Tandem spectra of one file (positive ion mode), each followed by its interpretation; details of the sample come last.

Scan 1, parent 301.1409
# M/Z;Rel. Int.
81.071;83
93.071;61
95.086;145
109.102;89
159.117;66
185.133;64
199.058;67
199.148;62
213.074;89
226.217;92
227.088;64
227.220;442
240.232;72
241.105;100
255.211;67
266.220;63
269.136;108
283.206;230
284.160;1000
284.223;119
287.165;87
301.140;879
Ion formula probably C16H22NaO4+. This scan alone may not settle the call. Eluted at 633 s.

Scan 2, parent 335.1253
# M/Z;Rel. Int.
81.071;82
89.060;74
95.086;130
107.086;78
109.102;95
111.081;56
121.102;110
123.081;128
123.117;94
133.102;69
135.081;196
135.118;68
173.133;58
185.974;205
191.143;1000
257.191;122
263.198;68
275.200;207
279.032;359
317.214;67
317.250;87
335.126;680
Composition C19H20NaO4+; not identified further. Another ion of the same compound would help confirm this. Eluted at 630 s.

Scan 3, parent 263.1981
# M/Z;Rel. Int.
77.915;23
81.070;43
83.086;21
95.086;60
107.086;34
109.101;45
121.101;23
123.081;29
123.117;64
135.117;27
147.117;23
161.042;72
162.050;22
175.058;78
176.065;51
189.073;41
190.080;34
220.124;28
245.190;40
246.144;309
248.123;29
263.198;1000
Composition C15H28NaO2+; not identified further. Another ion of the same compound would help confirm this. Eluted at 622 s.

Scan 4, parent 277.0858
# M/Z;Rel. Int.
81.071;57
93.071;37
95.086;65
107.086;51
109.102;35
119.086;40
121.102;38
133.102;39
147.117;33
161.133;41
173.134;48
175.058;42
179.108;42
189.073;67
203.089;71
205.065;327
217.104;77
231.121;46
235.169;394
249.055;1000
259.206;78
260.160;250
Precursor loses C2H4 to 249.055. Small ions: 95.086 C7H11+, 81.071 C6H9+. No confident formula. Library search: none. Eluted at 626 s.

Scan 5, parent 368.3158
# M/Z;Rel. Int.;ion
79.055;34;
81.070;112;C6H9+
83.086;32;
93.070;74;C7H9+
95.050;64;C6H7O+
95.086;126;C7H11+
97.102;35;
107.086;69;C8H11+
109.102;65;C8H13+
121.101;72;C9H13+
133.102;33;
135.116;43;C10H15+
147.117;38;
161.133;31;
179.143;54;C12H19O+
207.175;31;
249.185;70;
327.173;39;
333.279;1000;
350.306;360;C22H40NO2+ (loss of H2O)
351.289;607;C22H39O3+ (loss of NH3)
Composition C22H42NO3+; not identified further. Eluted at 628 s.

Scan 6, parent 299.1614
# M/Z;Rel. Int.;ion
81.070;83;C6H9+
83.086;127;C6H11+
89.060;109;
91.055;156;C7H7+
92.058;81;
95.086;74;C7H11+
97.102;41;C7H13+
98.985;52;
101.097;116;C6H13O+
107.071;141;C4H11O3+
108.074;47;
109.102;113;C8H13+
119.086;972;C9H11+
120.089;1000;
133.101;47;C10H13+
163.133;271;C8H19O3+
164.136;224;
199.073;243;C11H12NaO2+
282.054;45;
282.147;90;
282.279;75;
299.162;80;C17H24NaO3+ (precursor)
Composition C17H24NaO3+; not identified further. Another ion of the same compound would help confirm this. Eluted at 624 s.

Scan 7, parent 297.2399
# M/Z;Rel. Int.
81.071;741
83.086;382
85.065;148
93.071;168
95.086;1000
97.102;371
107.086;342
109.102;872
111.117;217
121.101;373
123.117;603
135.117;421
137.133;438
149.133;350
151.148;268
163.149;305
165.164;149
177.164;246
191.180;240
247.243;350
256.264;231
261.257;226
Small ions: 97.102 C7H13+, 95.086 C7H11+, 93.071 C7H9+, 85.065 C5H9O+, 81.071 C6H9+. Ranked ion formulas (unconfirmed): C16H34NaO3+ 0.09. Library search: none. Eluted at 655 s.

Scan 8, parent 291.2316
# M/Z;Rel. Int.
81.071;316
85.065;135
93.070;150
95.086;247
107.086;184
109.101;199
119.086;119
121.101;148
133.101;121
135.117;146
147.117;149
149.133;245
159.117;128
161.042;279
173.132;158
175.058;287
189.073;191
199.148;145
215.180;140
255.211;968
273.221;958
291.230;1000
Precursor loses H2O to 273.221, 2 H2O to 255.211. Ranked ion formulas (unconfirmed): C19H31O2+ 0.92. Under C19H31O2+: peaks explained: 273.221 C19H29O+, 255.211 C19H27+, 215.180 C16H23+, 173.132 C13H17+, 159.117 C12H15+, 149.133 C11H17+, 147.117 C11H15+, 135.117 C10H15+, 133.101 C10H13+, 121.101 C9H13+, 119.086 C9H11+, 109.101 C8H13+, 107.086 C8H11+, 95.086 C7H11+, 93.070 C7H9+, 85.065 C5H9O+, 81.071 C6H9+. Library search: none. Eluted at 632 s.

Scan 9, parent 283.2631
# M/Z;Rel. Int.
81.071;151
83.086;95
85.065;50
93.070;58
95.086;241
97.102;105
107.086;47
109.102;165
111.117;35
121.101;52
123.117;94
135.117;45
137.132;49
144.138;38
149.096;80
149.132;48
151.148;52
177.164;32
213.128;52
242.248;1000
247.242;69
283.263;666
Composition C18H35O2+; not identified further. This scan alone may not settle the call. Eluted at 656 s.

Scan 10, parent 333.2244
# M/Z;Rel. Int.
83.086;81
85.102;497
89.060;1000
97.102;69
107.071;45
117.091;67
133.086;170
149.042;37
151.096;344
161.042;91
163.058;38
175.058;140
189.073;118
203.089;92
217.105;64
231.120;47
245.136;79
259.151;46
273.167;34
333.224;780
Small ions: 133.086 C6H13O3+, 117.091 C6H13O2+, 97.102 C7H13+, 89.060 C4H9O2+, 85.102 C6H13+, 83.086 C6H11+. Commonly read as 133.086 (polyethylene glycol unit), 89.060 (polyethylene glycol unit), though other structures fit. No confident formula. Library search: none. Eluted at 664 s.

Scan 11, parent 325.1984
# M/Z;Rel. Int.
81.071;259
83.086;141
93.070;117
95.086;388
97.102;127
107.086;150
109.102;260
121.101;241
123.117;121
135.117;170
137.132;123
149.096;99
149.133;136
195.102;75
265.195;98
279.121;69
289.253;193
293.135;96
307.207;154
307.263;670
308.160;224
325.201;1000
Small ions: 149.133 C11H17+, 137.132 C10H17+, 135.117 C10H15+, 123.117 C9H15+, 121.101 C9H13+, 109.102 C8H13+, 107.086 C8H11+, 97.102 C7H13+, 95.086 C7H11+, 93.070 C7H9+, 81.071 C6H9+. No confident formula. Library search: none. Eluted at 647 s.

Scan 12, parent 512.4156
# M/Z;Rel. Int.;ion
85.102;159;C6H13+
87.045;56;C4H7O2+
89.060;1000;C4H9O2+
97.102;45;C7H13+
105.070;55;C8H9+
111.117;32;
117.091;75;C6H13O2+
133.086;585;C6H13O3+
177.112;154;C8H17O4+
257.248;71;C16H33O2+
301.274;39;
327.202;113;C14H31O8+
495.390;133;C26H55O8+ (loss of NH3)
[M+NH4]+ of C26H54O8; probably Dodecylheptaglycol, CCCCCCCCCCCCOCCOCCOCCOCCOCCOCCOCCO or a near isomer. Eluted at 650 s.
Candidates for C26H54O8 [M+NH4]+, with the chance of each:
  Dodecylheptaglycol, CCCCCCCCCCCCOCCOCCOCCOCCOCCOCCOCCO 70%
  other 30%

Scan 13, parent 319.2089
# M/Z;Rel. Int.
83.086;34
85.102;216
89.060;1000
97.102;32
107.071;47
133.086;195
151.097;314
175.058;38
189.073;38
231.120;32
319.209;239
Small ions: 89.060 C4H9O2+, 85.102 C6H13+. Commonly read as 89.060 (polyethylene glycol unit), though other structures fit. No confident formula. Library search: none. Eluted at 651 s.

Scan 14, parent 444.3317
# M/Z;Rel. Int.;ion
83.086;86;C6H11+
89.060;580;
93.070;74;C7H9+
98.985;57;
101.097;79;C6H13O+
105.034;55;C7H5O+
121.065;552;C8H9O+
133.086;449;
143.010;65;
147.081;94;C10H11O+
163.076;47;C10H11O2+
165.091;367;C10H13O2+
177.113;68;
199.073;386;
209.117;187;C12H17O3+
233.190;130;C16H25O+
277.217;162;
280.073;55;
299.162;357;
315.180;1000;C16H27O6+
399.250;160;
427.306;285;C24H43O6+ (loss of NH3)
Tentatively CC(C)(C)CC(C)(C)c1ccc(OCCOCCOCCOCCOCCO)cc1 or a related isomer (C24H42O6, [M+NH4]+). Eluted at 623 s.
Candidates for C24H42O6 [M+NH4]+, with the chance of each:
  CC(C)(C)CC(C)(C)c1ccc(OCCOCCOCCOCCOCCO)cc1 35%
  other 65%

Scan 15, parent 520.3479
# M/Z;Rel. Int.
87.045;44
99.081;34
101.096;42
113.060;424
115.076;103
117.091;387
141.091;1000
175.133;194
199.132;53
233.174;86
Ranked ion formulas (unconfirmed): C26H50NO9+ 0.76. Under C26H50NO9+: assigned ions: 175.133 C9H19O3+, 141.091 C8H13O2+, 117.091 C6H13O2+, 115.076 C6H11O2+, 113.060 C6H9O2+, 101.096 C6H13O+, 87.045 C4H7O2+. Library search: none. Eluted at 645 s.

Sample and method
MS platform: Q Exactive
Study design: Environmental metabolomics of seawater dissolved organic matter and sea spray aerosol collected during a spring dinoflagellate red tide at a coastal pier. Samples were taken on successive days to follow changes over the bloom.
Run type: blank
Method: positive mode
Dataset: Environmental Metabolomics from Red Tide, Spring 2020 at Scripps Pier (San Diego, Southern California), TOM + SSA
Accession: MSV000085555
